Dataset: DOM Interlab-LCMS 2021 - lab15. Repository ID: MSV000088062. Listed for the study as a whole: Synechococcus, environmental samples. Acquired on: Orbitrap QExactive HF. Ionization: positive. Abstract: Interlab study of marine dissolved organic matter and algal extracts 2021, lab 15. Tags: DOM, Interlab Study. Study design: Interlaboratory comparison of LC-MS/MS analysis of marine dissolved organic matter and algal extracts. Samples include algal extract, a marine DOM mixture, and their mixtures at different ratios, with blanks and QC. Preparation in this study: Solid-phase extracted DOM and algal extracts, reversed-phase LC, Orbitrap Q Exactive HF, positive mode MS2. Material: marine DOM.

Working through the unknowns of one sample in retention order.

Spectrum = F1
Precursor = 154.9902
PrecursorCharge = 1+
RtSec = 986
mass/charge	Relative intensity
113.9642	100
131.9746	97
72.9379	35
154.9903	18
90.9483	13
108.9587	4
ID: Reads as inorganic or metal-containing ion. Confidence 0.80.

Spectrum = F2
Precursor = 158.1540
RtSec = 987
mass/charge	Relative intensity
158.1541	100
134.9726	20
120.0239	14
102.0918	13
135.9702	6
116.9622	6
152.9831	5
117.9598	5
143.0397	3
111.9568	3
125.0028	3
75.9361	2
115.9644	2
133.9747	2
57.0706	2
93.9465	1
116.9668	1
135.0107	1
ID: C9H20NO+; most likely C9H19NO as [M+H]+. No structure assigned.

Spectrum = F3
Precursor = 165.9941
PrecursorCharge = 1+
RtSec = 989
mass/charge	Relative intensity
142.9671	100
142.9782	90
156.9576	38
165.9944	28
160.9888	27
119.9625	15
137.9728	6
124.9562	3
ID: Reads as inorganic or metal-containing ion. Confidence 0.80.

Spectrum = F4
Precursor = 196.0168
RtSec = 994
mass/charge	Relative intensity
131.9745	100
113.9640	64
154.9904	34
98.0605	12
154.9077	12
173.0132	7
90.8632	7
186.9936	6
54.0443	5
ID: Reads as inorganic or metal-containing ion. Confidence 0.80.

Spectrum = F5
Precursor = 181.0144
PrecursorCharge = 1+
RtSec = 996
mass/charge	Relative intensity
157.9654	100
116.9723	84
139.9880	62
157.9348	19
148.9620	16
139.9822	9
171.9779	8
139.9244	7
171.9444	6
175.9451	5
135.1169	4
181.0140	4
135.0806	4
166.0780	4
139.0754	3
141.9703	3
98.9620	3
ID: Reads as inorganic or metal-containing ion. Confidence 0.80.

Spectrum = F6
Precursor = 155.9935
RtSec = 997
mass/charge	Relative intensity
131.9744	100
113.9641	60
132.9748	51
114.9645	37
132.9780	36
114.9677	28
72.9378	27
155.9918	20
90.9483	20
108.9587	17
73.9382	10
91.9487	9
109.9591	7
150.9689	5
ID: Reads as inorganic or metal-containing ion. Confidence 0.80.

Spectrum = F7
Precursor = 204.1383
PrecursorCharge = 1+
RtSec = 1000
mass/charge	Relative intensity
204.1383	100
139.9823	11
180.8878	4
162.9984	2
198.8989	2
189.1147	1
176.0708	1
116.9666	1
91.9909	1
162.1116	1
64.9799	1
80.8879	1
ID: Tentative composition C13H18NO+. This spectrum alone may not be enough to confirm it.

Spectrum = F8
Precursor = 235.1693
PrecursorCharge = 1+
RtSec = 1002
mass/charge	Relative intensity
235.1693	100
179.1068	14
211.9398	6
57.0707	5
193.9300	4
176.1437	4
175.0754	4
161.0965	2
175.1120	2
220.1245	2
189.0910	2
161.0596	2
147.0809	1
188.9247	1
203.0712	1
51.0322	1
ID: Ion formula C15H23O2+; adduct and structure open.
